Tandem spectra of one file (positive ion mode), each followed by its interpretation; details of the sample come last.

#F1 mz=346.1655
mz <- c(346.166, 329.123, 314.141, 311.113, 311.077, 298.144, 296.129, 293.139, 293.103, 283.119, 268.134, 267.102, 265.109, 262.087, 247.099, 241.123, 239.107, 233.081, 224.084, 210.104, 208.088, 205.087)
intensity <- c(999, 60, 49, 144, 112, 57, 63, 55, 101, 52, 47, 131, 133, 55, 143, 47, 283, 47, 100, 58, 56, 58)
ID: Ion C19H24NO5+, likely [M+H]+ of C19H23NO5; structure open. Retention 3.0 min.
Fragment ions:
- 346.166 precursor
- 314.141 C18H20NO4+ loss of CH4O
- 298.144 C18H20NO3+ loss of CH4O2
- 296.129 C18H18NO3+ loss of CH6O2
- 293.139 C16H21O5+ loss of C3H3N
- 268.134 C17H18NO2+ loss of C2H6O3
- 267.102 C17H15O3+ loss of C2H9NO2
- 265.109 C14H17O5+ loss of C5H7N
- 262.087 C17H12NO2+ loss of C2H12O3
- 247.099 C14H15O4+ loss of C5H9NO
- 241.123 C16H17O2+
- 239.107 C16H15O2+
- 233.081 C13H13O4+
- 224.084 C15H12O2+•
- 210.104 C15H14O+•
- 208.088 C15H12O+•
- 205.087 C12H13O3+

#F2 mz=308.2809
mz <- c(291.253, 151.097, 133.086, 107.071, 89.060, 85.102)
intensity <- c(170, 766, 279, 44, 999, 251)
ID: Tentatively 2-[2-(2-decoxyethoxy)ethoxy]ethanol, CCCCCCCCCCOCCOCCOCCO or a related isomer (C16H34O4, [M+NH4]+). Class: Organooxygen compounds. Retention 6.1 min.
Fragment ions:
- 291.253 C16H35O4+ loss of NH3
- 151.097 C6H15O4+
- 107.071 C4H11O3+
- 85.102 C6H13+
Possible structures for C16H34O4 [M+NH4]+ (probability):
- 2-[2-(2-decoxyethoxy)ethoxy]ethanol, CCCCCCCCCCOCCOCCOCCO (56%)
- 2-[2-[2-(8-methylnonoxy)ethoxy]ethoxy]ethanol, CC(C)CCCCCCCOCCOCCOCCO (11%)
- other (33%)

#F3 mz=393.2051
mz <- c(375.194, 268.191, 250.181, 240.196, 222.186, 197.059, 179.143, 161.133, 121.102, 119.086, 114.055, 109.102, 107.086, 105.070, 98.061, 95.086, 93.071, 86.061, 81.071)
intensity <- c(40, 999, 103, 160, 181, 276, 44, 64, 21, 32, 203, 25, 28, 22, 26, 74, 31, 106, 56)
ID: Candidate ion formulas, none certain: C17H33N2O6S+ (97% of fragment height). By mass alone: 161.133 C12H17+, 114.055 C5H8NO2+, 95.086 C7H11+, 86.061 C4H8NO+, 81.071 C6H9+. Retention 5.3 min.

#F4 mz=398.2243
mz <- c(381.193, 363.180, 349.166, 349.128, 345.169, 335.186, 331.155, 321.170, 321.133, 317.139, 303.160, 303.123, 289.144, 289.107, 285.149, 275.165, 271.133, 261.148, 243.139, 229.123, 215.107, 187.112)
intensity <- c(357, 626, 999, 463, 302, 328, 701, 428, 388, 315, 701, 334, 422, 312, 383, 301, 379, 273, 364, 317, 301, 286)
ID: Unassigned. Retention 4.8 min.

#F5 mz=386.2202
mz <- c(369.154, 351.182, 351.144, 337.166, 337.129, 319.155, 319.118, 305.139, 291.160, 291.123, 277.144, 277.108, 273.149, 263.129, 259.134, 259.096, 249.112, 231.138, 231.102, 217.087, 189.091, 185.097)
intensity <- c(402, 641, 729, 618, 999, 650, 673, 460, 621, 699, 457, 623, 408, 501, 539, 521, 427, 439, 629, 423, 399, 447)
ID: Ion C19H32NO7+, likely [M+NH4]+ of C19H28O7; structure open. Retention 4.4 min.
Fragment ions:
- 351.182 C19H27O6+ loss of H2O + NH3
- 337.166 C18H25O6+ loss of CH7NO
- 319.155 C18H23O5+ loss of CH9NO2
- 305.139 C17H21O5+ loss of C2H11NO2
- 291.160 C17H23O4+ loss of C2H9NO3
- 291.123 C16H19O5+ loss of C3H13NO2
- 277.144 C16H21O4+
- 273.149 C17H21O3+
- 259.134 C16H19O3+
- 189.091 C12H13O2+
- 185.097 C13H13O+

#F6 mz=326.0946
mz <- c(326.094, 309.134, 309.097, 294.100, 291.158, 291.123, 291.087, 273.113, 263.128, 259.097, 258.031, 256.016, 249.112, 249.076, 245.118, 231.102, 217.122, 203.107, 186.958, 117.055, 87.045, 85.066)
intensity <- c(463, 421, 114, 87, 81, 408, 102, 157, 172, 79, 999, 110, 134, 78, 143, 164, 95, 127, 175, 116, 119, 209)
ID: Neutral losses: C5H8 to 258.031. By mass alone: 117.055 C5H9O3+, 87.045 C4H7O2+, 85.066 C5H9O+. Retention 3.5 min.

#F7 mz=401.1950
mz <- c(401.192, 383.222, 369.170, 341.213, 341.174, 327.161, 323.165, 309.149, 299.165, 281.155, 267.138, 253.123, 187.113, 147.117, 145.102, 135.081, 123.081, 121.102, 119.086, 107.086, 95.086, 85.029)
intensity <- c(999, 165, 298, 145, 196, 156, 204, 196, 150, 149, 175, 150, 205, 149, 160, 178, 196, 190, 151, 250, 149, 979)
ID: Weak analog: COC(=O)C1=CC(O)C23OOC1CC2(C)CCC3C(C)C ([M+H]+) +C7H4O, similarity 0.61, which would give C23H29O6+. Candidate ion formulas, none certain: C23H29O6+ (96% of fragment height). Assuming C23H29O6+: assigned ions: 369.170 C22H25O5+, 341.174 C21H25O4+, 327.161 C20H23O4+, 323.165 C21H23O3+, 309.149 C20H21O3+, 299.165 C19H23O3+, 281.155 C19H21O2+, 267.138 C18H19O2+, 253.123 C17H17O2+, 187.113 C13H15O+, 147.117 C11H15+, 145.102 C11H13+, 135.081 C9H11O+, 123.081 C8H11O+, 121.102 C9H13+, 119.086 C9H11+, 107.086 C8H11+, 95.086 C7H11+, 85.029 C4H5O2+. Neutral losses: CH4O to 369.170, C2H4O2 to 341.174. Retention 5.3 min.

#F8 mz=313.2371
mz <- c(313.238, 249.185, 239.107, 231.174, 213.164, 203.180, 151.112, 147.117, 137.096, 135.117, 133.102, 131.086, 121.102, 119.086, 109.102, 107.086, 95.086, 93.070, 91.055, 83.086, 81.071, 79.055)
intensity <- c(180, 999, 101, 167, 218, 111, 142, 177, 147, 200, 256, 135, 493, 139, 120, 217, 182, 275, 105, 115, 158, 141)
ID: Tentatively dimethyl (E)-hexadec-7-enedioate, COC(=O)CCCCCC=CCCCCCCCC(=O)OC or a related isomer (C18H32O4, [M+H]+). Retention 5.9 min.
Fragment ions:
- 313.238 precursor
- 249.185 C16H25O2+ loss of C2H8O2
- 231.174 C16H23O+ loss of C2H10O3
- 213.164 C16H21+
- 203.180 C15H23+
- 151.112 C10H15O+
- 147.117 C11H15+
- 137.096 C9H13O+
- 135.117 C10H15+
- 133.102 C10H13+
- 131.086 C10H11+
- 121.102 C9H13+
- 119.086 C9H11+
- 109.102 C8H13+
- 107.086 C8H11+
- 95.086 C7H11+
- 93.070 C7H9+
- 91.055 C7H7+
- 83.086 C6H11+
- 81.071 C6H9+
- 79.055 C6H7+
Possible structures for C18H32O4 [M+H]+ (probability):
- dimethyl (E)-hexadec-7-enedioate, COC(=O)CCCCCC=CCCCCCCCC(=O)OC (35%)
- other (65%)

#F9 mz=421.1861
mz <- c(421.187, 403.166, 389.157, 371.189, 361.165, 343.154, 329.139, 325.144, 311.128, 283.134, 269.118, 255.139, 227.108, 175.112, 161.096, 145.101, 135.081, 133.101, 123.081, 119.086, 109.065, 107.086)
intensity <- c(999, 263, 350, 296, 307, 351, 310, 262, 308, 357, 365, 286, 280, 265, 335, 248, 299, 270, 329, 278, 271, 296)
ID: Best ion formula, uncertain: C22H29O8+. Retention 4.6 min.
Fragment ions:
- 421.187 precursor
- 361.165 C20H25O6+ loss of C2H4O2
- 343.154 C20H23O5+ loss of C2H6O3
- 329.139 C19H21O5+ loss of C3H8O3
- 325.144 C20H21O4+ loss of C2H8O4
- 311.128 C19H19O4+
- 283.134 C18H19O3+
- 269.118 C17H17O3+
- 255.139 C17H19O2+
- 227.108 C15H15O2+
- 175.112 C12H15O+
- 161.096 C11H13O+
- 145.101 C11H13+
- 135.081 C9H11O+
- 133.101 C10H13+
- 123.081 C8H11O+
- 119.086 C9H11+
- 109.065 C7H9O+
- 107.086 C8H11+

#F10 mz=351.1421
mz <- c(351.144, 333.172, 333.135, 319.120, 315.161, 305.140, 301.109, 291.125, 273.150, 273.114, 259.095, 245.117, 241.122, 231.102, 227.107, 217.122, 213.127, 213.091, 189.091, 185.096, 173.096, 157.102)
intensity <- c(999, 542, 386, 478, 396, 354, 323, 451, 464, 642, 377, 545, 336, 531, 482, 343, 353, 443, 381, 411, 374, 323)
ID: Ion C18H23O7+, likely [M+H]+ of C18H22O7; structure open. Retention 4.1 min.
Fragment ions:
- 351.144 precursor
- 333.135 C18H21O6+ loss of H2O
- 319.120 C17H19O6+ loss of CH4O
- 305.140 C17H21O5+ loss of CH2O2
- 301.109 C17H17O5+ loss of CH6O2
- 291.125 C16H19O5+ loss of C2H4O2
- 273.150 C17H21O3+ loss of CH2O4
- 273.114 C16H17O4+ loss of C2H6O3
- 245.117 C15H17O3+
- 241.122 C16H17O2+
- 231.102 C14H15O3+
- 227.107 C15H15O2+
- 217.122 C14H17O2+
- 213.127 C15H17O+
- 213.091 C14H13O2+
- 189.091 C12H13O2+
- 185.096 C13H13O+
- 173.096 C12H13O+
- 157.102 C12H13+

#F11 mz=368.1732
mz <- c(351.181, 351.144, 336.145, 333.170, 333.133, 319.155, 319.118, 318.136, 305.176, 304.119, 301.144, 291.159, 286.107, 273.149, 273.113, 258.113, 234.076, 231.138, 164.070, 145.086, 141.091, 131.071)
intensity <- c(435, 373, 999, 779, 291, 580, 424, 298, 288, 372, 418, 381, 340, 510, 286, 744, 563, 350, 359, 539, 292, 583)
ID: No confident match or formula. Retention 4.6 min.

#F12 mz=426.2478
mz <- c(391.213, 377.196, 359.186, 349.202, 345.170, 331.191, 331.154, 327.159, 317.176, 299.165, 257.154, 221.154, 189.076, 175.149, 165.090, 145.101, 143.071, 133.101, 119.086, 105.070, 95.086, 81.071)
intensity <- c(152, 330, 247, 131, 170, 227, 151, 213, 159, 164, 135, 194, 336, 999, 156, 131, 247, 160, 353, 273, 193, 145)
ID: Candidate ion formulas, none certain: C22H36NO7+ (92% of fragment height). The first would be C22H32O7 as [M+NH4]+. Assuming C22H36NO7+: assigned ions: 391.213 C22H31O6+, 377.196 C21H29O6+, 359.186 C21H27O5+, 349.202 C20H29O5+, 345.170 C20H25O5+, 331.191 C20H27O4+, 331.154 C19H23O5+, 327.159 C20H23O4+, 317.176 C19H25O4+, 299.165 C19H23O3+, 221.154 C14H21O2+, 189.076 C8H13O5+, 175.149 C13H19+, 145.101 C11H13+, 143.071 C7H11O3+, 133.101 C10H13+, 119.086 C9H11+, 105.070 C8H9+, 95.086 C7H11+, 81.071 C6H9+. Neutral losses: H2O + NH3 to 391.213. Retention 5.4 min.

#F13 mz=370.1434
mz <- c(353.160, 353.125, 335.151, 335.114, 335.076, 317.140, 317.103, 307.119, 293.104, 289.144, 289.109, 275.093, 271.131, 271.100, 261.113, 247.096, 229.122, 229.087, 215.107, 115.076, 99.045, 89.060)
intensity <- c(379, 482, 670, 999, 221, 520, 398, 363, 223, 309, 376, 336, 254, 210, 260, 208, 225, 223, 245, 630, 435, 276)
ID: By mass alone: 89.060 C4H9O2+. Retention 3.2 min.

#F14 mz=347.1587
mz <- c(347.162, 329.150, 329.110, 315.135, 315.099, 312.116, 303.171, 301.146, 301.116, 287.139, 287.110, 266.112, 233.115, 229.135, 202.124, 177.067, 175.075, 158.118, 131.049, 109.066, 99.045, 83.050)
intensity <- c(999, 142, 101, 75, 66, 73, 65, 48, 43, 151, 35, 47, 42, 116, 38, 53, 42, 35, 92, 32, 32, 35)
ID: Best ion formula, uncertain: C18H23N2O5+. A better scan would help confirm this. Retention 3.0 min.
Fragment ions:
- 347.162 precursor
- 329.150 C18H21N2O4+ loss of H2O
- 315.135 C17H19N2O4+ loss of CH4O
- 303.171 C17H23N2O3+ loss of CO2
- 287.139 C16H19N2O3+ loss of C2H4O2
- 233.115 C9H17N2O5+
- 229.135 C14H17N2O+
- 202.124 C13H16NO+
- 177.067 C9H9N2O2+
- 158.118 C8H16NO2+
- 131.049 C9H7O+
- 109.066 C7H9O+
- 99.045 C5H7O2+
- 83.050 C5H7O+

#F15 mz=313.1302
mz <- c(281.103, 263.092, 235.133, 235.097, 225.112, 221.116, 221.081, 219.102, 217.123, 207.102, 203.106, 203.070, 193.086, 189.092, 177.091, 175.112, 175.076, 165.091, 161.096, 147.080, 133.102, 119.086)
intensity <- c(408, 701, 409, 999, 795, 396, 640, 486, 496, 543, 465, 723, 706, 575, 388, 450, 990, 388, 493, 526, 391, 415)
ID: Ion C15H21O7+, likely [M+H]+ of C15H20O7; structure open. Retention 3.8 min.
Fragment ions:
- 281.103 C14H17O6+ loss of CH4O
- 263.092 C14H15O5+ loss of CH6O2
- 235.133 C14H19O3+ loss of CH2O4
- 235.097 C13H15O4+ loss of C2H6O3
- 221.081 C12H13O4+ loss of C3H8O3
- 219.102 C13H15O3+ loss of C2H6O4
- 217.123 C14H17O2+ loss of CH4O5
- 207.102 C12H15O3+
- 203.106 C13H15O2+
- 203.070 C12H11O3+
- 193.086 C11H13O3+
- 189.092 C12H13O2+
- 177.091 C11H13O2+
- 175.112 C12H15O+
- 175.076 C11H11O2+
- 165.091 C10H13O2+
- 161.096 C11H13O+
- 147.080 C10H11O+
- 133.102 C10H13+
- 119.086 C9H11+

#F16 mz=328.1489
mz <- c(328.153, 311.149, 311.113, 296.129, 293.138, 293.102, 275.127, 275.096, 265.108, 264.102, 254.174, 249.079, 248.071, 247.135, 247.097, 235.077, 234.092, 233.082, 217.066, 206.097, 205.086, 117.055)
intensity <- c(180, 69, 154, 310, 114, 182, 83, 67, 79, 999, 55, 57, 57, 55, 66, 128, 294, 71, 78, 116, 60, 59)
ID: Reads as calcium adduct ion (CaC14H28N2O2S+). Retention 3.2 min.

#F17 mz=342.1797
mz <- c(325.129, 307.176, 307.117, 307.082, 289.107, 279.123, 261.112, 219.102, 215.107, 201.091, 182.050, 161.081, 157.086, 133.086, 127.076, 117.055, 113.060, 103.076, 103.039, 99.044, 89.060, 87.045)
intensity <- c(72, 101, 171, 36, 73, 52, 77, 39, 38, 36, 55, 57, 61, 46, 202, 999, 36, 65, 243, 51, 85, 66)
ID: By mass alone: 117.055 C5H9O3+, 103.039 C4H7O3+, 89.060 C4H9O2+, 87.045 C4H7O2+. Retention 3.1 min.

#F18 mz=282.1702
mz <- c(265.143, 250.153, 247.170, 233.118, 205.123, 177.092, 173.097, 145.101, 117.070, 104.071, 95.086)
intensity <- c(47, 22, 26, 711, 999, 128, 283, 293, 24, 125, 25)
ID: Tentatively COC(=O)C(C)Cc1ccc(C(C)C(=O)OC)cc1 (C15H20O4, [M+NH4]+). Retention 5.4 min.
Fragment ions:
- 265.143 C15H21O4+ loss of NH3
- 233.118 C14H17O3+ loss of CH7NO
- 205.123 C13H17O2+ loss of C2H7NO2
- 177.092 C11H13O2+
- 173.097 C12H13O+
- 145.101 C11H13+
Possible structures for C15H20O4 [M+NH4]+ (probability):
- COC(=O)C(C)Cc1ccc(C(C)C(=O)OC)cc1 (52%)
- other (48%)

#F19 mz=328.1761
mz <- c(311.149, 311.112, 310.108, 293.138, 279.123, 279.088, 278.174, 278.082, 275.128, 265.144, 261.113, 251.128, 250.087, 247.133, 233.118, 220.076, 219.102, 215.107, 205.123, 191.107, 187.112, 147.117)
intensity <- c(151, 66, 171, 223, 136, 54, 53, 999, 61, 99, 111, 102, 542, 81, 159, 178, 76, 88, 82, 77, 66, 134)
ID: Best ion formula, uncertain: C16H26NO6+. Much of the strong signal is not assigned to this ion. Retention 4.2 min.

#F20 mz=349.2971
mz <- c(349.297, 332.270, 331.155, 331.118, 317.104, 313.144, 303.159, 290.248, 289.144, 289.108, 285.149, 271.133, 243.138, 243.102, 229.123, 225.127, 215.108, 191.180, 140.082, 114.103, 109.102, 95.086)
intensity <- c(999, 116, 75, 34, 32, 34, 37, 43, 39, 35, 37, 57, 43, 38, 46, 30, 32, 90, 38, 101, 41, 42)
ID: Candidate ion formulas, none certain: C20H37N4O+ (40% of fragment height). The first would be C20H36N4O as [M+H]+. Assuming C20H37N4O+: peaks explained: 332.270 C20H34N3O+, 290.248 C19H32NO+, 191.180 C14H23+, 140.082 C6H10N3O+, 114.103 C5H12N3+, 109.102 C8H13+, 95.086 C7H11+. Neutral losses: NH3 to 332.270. Retention 4.0 min.

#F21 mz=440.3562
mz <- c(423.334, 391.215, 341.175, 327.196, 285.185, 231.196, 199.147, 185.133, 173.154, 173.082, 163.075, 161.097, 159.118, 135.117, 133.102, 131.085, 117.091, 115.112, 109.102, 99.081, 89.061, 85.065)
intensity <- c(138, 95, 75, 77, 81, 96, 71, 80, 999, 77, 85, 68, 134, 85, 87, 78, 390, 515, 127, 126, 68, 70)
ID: Ion C22H50NO7+, likely [M+NH4]+ of C22H46O7; structure open. A better scan would help confirm this. Retention 5.7 min.
Fragment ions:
- 423.334 C22H47O7+ loss of NH3
- 231.196 C13H27O3+
- 185.133 C14H17+
- 173.154 C10H21O2+
- 173.082 C8H13O4+
- 161.097 C11H13O+
- 159.118 C12H15+
- 135.117 C10H15+
- 133.102 C10H13+
- 131.085 C10H11+
- 117.091 C6H13O2+
- 115.112 C7H15O+
- 109.102 C8H13+
- 99.081 C6H11O+
- 89.061 C4H9O2+
- 85.065 C5H9O+
Possible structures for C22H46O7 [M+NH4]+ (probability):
- CCCCOCC(C)OCC(C)OCC(C)OCC(C)OCC(C)OCC(C)O (18%)
- CCCCOC(C)COC(C)COC(C)COC(C)COC(C)COC(C)CO (5%)
- other (77%)

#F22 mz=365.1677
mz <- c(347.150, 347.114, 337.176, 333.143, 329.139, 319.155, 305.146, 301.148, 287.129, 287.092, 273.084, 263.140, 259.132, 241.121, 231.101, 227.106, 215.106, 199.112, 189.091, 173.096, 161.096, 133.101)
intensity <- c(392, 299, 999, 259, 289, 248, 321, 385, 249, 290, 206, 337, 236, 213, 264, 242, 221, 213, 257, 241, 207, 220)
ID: Neutral losses: CH4O to 333.143, C2H4O2 to 305.146. By mass alone: 133.101 C10H13+. Retention 3.6 min.

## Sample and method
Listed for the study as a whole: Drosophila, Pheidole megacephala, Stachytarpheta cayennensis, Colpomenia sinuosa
Instrument: Q Exactive
Preparation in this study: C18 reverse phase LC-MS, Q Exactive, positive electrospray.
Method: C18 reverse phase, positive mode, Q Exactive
Latitude and longitude as deposited: 21.63 N, 158.05 W
Material: seawater dissolved organic matter
Extract: methanol (100%)
Data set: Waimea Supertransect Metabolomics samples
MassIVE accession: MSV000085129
